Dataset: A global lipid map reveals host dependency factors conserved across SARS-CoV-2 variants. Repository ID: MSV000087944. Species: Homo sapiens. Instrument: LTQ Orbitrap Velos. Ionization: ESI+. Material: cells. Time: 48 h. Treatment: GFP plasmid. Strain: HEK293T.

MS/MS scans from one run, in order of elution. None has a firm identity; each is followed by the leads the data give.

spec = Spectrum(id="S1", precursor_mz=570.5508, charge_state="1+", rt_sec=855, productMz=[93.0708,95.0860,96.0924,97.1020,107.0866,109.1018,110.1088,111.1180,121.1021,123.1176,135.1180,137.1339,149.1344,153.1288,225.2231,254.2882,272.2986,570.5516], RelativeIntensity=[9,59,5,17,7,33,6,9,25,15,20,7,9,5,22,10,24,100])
Low-mass fragments fit 153.1288 C10H17O+, 135.1180 C10H15+, 123.1176 C9H15+, 121.1021 C9H13+, 111.1180 C8H15+, 109.1018 C8H13+, 107.0866 C8H11+, 97.1020 C7H13+, 95.0860 C7H11+, 93.0708 C7H9+.

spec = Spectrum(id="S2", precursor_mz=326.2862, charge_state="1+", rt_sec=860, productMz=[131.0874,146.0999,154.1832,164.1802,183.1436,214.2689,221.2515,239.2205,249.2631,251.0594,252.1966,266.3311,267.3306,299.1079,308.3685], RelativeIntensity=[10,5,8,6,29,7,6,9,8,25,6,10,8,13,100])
Best ion formula, uncertain: C23H36N+. This scan alone may not settle the call. Much of the strong signal is not assigned to this ion.

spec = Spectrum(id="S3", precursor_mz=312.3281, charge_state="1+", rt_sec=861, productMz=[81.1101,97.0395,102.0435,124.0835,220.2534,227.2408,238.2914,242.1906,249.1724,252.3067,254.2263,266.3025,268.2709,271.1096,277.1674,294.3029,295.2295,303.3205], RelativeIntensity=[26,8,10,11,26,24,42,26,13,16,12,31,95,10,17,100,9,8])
Best ion formula, uncertain: C20H42NO+. This scan alone may not settle the call. Much of the strong signal is not assigned to this ion.

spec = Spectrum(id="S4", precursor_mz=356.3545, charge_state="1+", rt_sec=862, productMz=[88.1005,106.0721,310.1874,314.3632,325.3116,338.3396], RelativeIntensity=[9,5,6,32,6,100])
Best ion formula, uncertain: C22H46NO2+.

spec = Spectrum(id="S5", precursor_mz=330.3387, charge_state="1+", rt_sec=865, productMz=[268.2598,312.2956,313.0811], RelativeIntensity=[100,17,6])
Best ion formula, uncertain: C20H44NO2+. Much of the strong signal is not assigned to this ion.

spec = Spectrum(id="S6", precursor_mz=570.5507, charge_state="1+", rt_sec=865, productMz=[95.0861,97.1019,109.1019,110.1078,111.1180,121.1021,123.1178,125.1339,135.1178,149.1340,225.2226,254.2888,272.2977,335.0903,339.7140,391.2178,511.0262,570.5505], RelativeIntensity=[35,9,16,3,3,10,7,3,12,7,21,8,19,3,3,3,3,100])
Low-mass fragments fit 135.1178 C10H15+, 123.1178 C9H15+, 121.1021 C9H13+, 109.1019 C8H13+, 97.1019 C7H13+, 95.0861 C7H11+.

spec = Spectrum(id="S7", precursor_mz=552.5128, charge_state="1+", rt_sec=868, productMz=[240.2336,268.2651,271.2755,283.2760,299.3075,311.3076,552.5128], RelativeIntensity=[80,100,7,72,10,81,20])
Candidate ion formulas, none certain: C33H66N3O3+ (84% of fragment height).

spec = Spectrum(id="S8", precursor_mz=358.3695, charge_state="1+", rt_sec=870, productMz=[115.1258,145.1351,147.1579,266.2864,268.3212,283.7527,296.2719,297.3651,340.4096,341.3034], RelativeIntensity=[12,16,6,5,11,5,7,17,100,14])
Best ion formula, uncertain: C22H48NO2+. This scan alone may not settle the call. Much of the strong signal is not assigned to this ion.

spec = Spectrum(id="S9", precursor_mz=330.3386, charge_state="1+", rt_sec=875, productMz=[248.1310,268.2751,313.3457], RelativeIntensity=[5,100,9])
Best ion formula, uncertain: C20H44NO2+.

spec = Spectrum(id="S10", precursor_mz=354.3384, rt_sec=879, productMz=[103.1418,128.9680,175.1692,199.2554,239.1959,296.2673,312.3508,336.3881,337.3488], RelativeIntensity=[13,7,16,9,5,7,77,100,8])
Best ion formula, uncertain: C22H44NO2+. This scan alone may not settle the call. Much of the strong signal is not assigned to this ion.

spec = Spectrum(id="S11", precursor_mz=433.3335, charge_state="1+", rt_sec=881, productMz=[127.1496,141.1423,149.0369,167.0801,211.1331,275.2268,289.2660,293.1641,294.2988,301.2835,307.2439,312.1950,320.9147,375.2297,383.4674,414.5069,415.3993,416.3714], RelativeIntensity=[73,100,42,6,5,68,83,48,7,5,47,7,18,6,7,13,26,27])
Best ion formula, uncertain: C27H45O4+. This scan alone may not settle the call. Much of the strong signal is not assigned to this ion.

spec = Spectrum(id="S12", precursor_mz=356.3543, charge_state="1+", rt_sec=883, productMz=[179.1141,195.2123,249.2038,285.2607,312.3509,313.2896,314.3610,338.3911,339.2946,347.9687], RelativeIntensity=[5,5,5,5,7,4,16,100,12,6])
Composition C22H46NO2+; not identified further. Much of the strong signal is not assigned to this ion.

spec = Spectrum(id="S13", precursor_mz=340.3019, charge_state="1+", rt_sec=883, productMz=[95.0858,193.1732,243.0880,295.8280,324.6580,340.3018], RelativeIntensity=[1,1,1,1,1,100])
Composition C24H38N+; not identified further. This scan alone may not settle the call.

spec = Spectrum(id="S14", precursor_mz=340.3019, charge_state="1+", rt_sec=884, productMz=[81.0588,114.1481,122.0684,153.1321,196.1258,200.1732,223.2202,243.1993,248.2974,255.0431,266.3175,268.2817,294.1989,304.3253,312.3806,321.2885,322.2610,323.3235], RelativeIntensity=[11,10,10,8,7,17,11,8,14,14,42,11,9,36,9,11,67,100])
Composition C24H38N+; not identified further. This scan alone may not settle the call. Much of the strong signal is not assigned to this ion.

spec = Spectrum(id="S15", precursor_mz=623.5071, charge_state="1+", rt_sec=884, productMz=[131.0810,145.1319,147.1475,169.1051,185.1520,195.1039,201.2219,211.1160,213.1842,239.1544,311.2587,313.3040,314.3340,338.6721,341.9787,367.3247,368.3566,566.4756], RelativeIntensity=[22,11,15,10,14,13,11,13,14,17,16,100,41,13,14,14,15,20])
Composition C41H67O4+; not identified further. This scan alone may not settle the call. Much of the strong signal is not assigned to this ion.

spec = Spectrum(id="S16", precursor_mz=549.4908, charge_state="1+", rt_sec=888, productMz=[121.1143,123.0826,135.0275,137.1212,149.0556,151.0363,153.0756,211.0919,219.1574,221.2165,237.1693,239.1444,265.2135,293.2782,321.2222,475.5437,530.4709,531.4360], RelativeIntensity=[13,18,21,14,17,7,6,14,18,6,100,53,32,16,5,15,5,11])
Composition C35H65O4+; not identified further. This scan alone may not settle the call. Much of the strong signal is not assigned to this ion.

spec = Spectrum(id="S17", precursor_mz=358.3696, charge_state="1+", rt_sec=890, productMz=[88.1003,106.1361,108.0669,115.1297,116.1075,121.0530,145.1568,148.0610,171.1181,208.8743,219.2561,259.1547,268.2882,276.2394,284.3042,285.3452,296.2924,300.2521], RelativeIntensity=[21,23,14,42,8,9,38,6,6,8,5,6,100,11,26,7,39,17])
Best ion formula, uncertain: C22H48NO2+. This scan alone may not settle the call.

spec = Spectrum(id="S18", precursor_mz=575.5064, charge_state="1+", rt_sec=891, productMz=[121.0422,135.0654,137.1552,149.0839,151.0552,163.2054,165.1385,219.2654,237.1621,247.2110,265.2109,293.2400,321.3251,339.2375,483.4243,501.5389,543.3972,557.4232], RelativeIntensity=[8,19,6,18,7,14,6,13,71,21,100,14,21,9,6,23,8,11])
Best ion formula, uncertain: C37H67O4+. This scan alone may not settle the call. Much of the strong signal is not assigned to this ion.

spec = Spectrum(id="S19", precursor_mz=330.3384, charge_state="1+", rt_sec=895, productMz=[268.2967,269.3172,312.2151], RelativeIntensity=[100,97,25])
Best ion formula, uncertain: C20H44NO2+. Much of the strong signal is not assigned to this ion.

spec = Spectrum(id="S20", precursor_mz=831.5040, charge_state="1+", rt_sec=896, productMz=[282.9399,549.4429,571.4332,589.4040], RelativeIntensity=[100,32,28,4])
Best ion formula, uncertain: C41H77NaO13P+. This scan alone may not settle the call. Much of the strong signal is not assigned to this ion.

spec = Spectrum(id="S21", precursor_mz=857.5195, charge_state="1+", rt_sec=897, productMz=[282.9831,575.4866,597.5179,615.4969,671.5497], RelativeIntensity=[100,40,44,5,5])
Best ion formula, uncertain: C43H79NaO13P+. This scan alone may not settle the call.

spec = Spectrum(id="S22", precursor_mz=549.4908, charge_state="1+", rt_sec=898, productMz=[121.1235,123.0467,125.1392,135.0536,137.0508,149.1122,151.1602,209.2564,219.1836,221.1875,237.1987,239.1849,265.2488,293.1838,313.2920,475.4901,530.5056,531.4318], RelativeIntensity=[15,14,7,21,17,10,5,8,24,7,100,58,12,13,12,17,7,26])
Composition C35H65O4+; not identified further. This scan alone may not settle the call. Much of the strong signal is not assigned to this ion.

spec = Spectrum(id="S23", precursor_mz=852.5643, charge_state="1+", rt_sec=898, productMz=[286.9921,305.0011,765.4528], RelativeIntensity=[100,8,15], label=["C9H5NO10+•","",""])
Best ion formula, uncertain: C43H83NO13P+. Another ion of the same compound would help confirm this.

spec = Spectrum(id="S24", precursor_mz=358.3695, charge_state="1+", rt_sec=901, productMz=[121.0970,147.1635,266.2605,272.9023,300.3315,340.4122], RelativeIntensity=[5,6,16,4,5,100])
Best ion formula, uncertain: C22H48NO2+. Much of the strong signal is not assigned to this ion.

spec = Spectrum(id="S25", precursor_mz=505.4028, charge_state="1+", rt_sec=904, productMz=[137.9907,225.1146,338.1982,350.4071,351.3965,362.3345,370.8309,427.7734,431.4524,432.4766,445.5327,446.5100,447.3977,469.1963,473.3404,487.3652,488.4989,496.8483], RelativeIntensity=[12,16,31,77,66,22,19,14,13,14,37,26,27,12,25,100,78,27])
Best ion formula, uncertain: C30H53N2O4+. This scan alone may not settle the call. Much of the strong signal is not assigned to this ion.
